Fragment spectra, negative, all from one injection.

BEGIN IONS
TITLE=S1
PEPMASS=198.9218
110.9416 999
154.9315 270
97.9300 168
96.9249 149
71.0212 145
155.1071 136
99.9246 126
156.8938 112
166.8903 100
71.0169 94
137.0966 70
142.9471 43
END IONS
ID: Reads as inorganic or metal-containing ion. Estimated probability 0.80. The spectrum may be mixed. tR 474 s. CE 21.5.

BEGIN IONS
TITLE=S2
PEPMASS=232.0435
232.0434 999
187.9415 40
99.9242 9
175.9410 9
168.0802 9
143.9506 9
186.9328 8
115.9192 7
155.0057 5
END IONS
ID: Reads as inorganic or metal-containing ion. Estimated probability 0.80. tR 473 s. CE 21.5.

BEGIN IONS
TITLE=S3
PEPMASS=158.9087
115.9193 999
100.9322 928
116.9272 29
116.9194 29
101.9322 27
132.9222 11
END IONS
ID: Reads as inorganic or metal-containing ion. Estimated probability 0.80. The spectrum may be mixed. tR 474 s. CE 21.5.

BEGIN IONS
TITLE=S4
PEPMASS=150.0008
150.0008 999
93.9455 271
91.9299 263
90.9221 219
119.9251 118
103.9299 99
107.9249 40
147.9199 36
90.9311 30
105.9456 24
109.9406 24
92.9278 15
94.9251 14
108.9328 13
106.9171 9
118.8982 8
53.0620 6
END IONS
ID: Reads as inorganic or metal-containing ion. Estimated probability 0.80. The spectrum may be mixed. tR 473 s. CE 21.5.

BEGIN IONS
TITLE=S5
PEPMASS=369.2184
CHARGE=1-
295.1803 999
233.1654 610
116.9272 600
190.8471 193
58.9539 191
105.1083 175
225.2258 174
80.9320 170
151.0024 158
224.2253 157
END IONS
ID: Best ion formula, uncertain: C22H29N2O3-. This scan alone may not settle the call. tR 475 s. CE 21.5.

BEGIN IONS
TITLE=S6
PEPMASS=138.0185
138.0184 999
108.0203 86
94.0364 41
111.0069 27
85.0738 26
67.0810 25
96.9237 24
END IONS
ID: Reads as inorganic or metal-containing ion. This scan alone may not settle the call. Estimated probability 0.78. tR 472 s. CE 21.5.

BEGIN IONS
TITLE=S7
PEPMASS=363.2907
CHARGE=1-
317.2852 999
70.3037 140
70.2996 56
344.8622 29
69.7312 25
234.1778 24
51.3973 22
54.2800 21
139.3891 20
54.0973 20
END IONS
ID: Ion formula C23H39O3-; adduct and structure open. Estimated probability 0.97. tR 474 s. CE 21.5.
Peak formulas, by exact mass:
- 317.2852 C22H37O-

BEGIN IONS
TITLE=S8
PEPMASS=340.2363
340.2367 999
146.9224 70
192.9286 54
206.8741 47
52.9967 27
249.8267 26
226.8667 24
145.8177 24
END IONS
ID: Best ion formula, uncertain: C23H31O2-. The selected precursor is its M+1 isotope peak. tR 474 s. CE 21.5.

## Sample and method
Sample origin: Solanum lycopersicum
Mass spectrometer: Thermo Q Exactive Plus Orbitrap
Preparation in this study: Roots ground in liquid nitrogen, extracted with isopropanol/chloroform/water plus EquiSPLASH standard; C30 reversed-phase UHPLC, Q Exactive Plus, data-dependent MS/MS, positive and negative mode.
Treatment: control (no waterlogging)
Method: C30 reversed phase, negative mode
Material: roots
Strain: Moneymaker
Extract: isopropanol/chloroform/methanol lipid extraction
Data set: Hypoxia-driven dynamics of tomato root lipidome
